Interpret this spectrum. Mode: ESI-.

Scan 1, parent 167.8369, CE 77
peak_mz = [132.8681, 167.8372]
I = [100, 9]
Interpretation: Likely inorganic or metal-containing ion. Confidence 0.65. Elutes at 12.9 min.

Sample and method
Mass spectrometer: Thermo Orbitrap Exploris 240
Sample: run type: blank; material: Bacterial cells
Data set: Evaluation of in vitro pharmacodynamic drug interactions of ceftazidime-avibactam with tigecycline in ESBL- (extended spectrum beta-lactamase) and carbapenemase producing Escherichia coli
